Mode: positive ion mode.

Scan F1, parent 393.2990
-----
- peak 113.1300 / 3
- peak 134.9814 / 3
- peak 149.0225 / 37 C8H5O3+
- peak 150.0302 / 4
- peak 156.9476 / 2
- peak 167.0390 / 8
- peak 244.8496 / 3
- peak 363.9741 / 2
- peak 391.2878 / 2
- peak 393.2986 / 100 C24H41O4+ precursor
-----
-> Ion formula probably C24H41O4+. This scan alone may not settle the call. (p = 0.76). It comes off at 680 s.

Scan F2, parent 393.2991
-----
- peak 113.1312 / 6
- peak 127.1127 / 5 C8H15O+
- peak 148.9628 / 5
- peak 149.0237 / 100 C8H5O3+
- peak 167.0353 / 18 C8H7O4+
- peak 225.0500 / 5
- peak 261.9897 / 5
- peak 279.1643 / 6
- peak 281.1437 / 5
- peak 393.2992 / 31 C24H41O4+ precursor
-----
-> Ion formula probably C24H41O4+. (p = 0.78). It comes off at 682 s.

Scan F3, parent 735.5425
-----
- peak 117.0917 / 97 C6H13O2+
- peak 175.1329 / 74 C9H19O3+
- peak 176.1385 / 21
- peak 184.0752 / 100 C12H10NO+
- peak 204.1551 / 33
- peak 233.1753 / 73
- peak 262.1956 / 19
- peak 291.2169 / 30
- peak 349.2603 / 20
- peak 733.5488 / 19
-----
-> Tentatively the lipid SM 37:5;O3 (C42H77N2O7P, [M+H-H2O]+). (p = 0.51). It comes off at 683 s.

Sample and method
Acquired on: maXis
This injection: run type: blank
Project: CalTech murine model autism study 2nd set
